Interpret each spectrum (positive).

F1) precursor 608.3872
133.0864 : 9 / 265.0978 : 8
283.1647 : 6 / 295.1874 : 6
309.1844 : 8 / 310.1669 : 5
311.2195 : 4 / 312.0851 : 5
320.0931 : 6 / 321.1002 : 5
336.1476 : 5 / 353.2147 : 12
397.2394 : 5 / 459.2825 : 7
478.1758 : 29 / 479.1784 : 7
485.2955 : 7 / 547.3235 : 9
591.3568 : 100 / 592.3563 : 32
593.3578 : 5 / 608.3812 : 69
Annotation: Ion formula probably C26H58NO14+. This scan alone may not settle the call. (p = 0.72). tR 514 s.
Peak formulas, by exact mass: 608.3812 C26H58NO14+ precursor; 592.3563 C25H54NO14+ (CH4 lost); 591.3568 C26H55O14+ (NH3 lost); 547.3235 C24H51O13+ (C2H7NO lost); 459.2825 C20H43O11+ (C6H15NO3 lost); 321.1002 C9H21O12+; 311.2195 C18H31O4+; 310.1669 C16H24NO5+; 309.1844 C21H25O2+; 295.1874 C17H27O4+; 283.1647 C19H23O2+; 133.0864 C6H13O3+

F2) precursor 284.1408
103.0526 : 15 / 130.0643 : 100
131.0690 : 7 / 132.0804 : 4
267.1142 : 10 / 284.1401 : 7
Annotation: Tentatively cyclo(L-Trp-L-Pro), O=C1NC(Cc2c[nH]c3ccccc23)C(=O)N2CCCC12 or a related isomer (C16H17N3O2, [M+H]+). (p = 0.54). tR 514 s.
Structure candidates for C16H17N3O2 [M+H]+, most likely first: cyclo(L-Trp-L-Pro), O=C1NC(Cc2c[nH]c3ccccc23)C(=O)N2CCCC12: 0.46; not listed: 0.54
Peak formulas, by exact mass: 284.1401 C16H18N3O2+ precursor; 267.1142 C16H15N2O2+ (NH3 lost); 130.0643 C9H8N+ (C7H10N2O2 lost); 103.0526 C8H7+ (C8H11N3O2 lost)

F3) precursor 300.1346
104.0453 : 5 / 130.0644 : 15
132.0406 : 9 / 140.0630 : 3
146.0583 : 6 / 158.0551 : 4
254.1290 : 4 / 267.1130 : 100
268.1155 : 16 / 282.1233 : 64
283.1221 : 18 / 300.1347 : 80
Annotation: C16H18N3O3+; most likely C16H17N3O3 as [M+H]+. No structure assigned. tR 517 s.

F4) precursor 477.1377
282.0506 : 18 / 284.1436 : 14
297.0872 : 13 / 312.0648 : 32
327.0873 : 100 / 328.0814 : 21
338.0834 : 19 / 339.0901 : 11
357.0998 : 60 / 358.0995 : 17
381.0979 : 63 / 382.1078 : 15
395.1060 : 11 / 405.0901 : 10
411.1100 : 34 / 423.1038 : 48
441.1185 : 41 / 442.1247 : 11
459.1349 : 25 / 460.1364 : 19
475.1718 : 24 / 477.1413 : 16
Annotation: Tentatively COc1cc(-c2cc(=O)c3c(O)c(C4OC(CO)C(O)C(O)C4O)c(OC)cc3o2)ccc1O or a related isomer (C23H24O11, [M+H]+). (p = 0.58). tR 521 s.
Structure candidates for C23H24O11 [M+H]+, most likely first: COc1ccc(-c2cc(=O)c3c(O)c(C4OC(CO)C(O)C(O)C4O)c(OC)cc3o2)cc1O: 0.05; COc1cc(-c2cc(=O)c3c(O)c(C4OC(CO)C(O)C(O)C4O)c(OC)cc3o2)ccc1O: 0.05; not listed: 0.90
Peak formulas, by exact mass: 477.1413 C23H25O11+ precursor; 441.1185 C23H21O9+ (2 H2O lost); 423.1038 C23H19O8+ (3 H2O lost); 411.1100 C22H19O8+ (CH6O3 lost); 405.0901 C23H17O7+ (H8O4 lost); 395.1060 C22H19O7+ (CH6O4 lost); 381.0979 C21H17O7+ (C2H8O4 lost); 339.0901 C12H19O11+ (C11H6 lost); 297.0872 C21H13O2+ (C2H12O9 lost)

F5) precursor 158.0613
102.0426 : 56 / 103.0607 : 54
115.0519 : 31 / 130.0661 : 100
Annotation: C10H8NO+; most likely C10H7NO as [M+H]+. No structure assigned. This scan alone may not settle the call. (p = 0.73). tR 523 s.
Peak formulas, by exact mass: 130.0661 C9H8N+ (CO lost); 115.0519 C9H7+ (HNCO lost)

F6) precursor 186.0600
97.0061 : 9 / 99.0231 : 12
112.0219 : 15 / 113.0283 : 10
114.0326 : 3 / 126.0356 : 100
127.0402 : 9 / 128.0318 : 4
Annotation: C8H12NO2S+; most likely C8H11NO2S as [M+H]+. No structure assigned. (p = 0.85). tR 524 s.
Structure candidates for C8H11NO2S [M+H]+, most likely first: CC(=O)OCCc1scnc1C: 0.49; not listed: 0.51
Peak formulas, by exact mass: 126.0356 C6H8NS+ (C2H4O2 lost); 112.0219 C5H6NS+ (C3H6O2 lost)

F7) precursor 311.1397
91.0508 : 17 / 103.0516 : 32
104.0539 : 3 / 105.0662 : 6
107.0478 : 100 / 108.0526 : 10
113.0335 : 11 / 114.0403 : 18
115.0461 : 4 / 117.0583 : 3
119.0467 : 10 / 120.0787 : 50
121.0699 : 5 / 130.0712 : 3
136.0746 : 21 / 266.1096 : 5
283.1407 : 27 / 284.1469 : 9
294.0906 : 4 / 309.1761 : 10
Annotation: [M+H]+ of C18H18N2O3; probably cyclo(L-Tyr-Phe), O=C1NC(Cc2ccc(O)cc2)C(=O)NC1Cc1ccccc1 or a near isomer. (p = 0.73). tR 528 s.
Structure candidates for C18H18N2O3 [M+H]+, most likely first: cyclo(L-Tyr-Phe), O=C1NC(Cc2ccc(O)cc2)C(=O)NC1Cc1ccccc1: 0.73; not listed: 0.27
Peak formulas, by exact mass: 283.1407 C17H19N2O2+ (CO lost); 136.0746 C8H10NO+ (C10H9NO2 lost); 120.0787 C8H10N+ (C10H9NO3 lost); 119.0467 C8H7O+ (C10H12N2O2 lost); 113.0335 C4H5N2O2+ (C14H14O lost); 107.0478 C7H7O+; 105.0662 C3H9N2O2+; 103.0516 C3H7N2O2+; 91.0508 C2H7N2O2+

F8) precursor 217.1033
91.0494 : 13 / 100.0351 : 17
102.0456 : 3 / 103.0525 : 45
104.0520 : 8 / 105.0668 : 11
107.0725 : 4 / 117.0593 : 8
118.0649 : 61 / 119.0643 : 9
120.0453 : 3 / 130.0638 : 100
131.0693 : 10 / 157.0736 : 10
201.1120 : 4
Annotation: Candidate ion formulas, none certain: C9H17N2O2S+, score 0.10. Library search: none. tR 529 s.

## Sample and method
Source: Streptomyces
Mass spectrometer: micrOTOF-Q II
Insecticidal activity class: C
Material: bacterial culture extract
Setting: deep sea
Medium: A1 liquid medium
Method: C18 reverse phase, ESI positive, micrOTOF-Q II
Extract: ethyl acetate
Title: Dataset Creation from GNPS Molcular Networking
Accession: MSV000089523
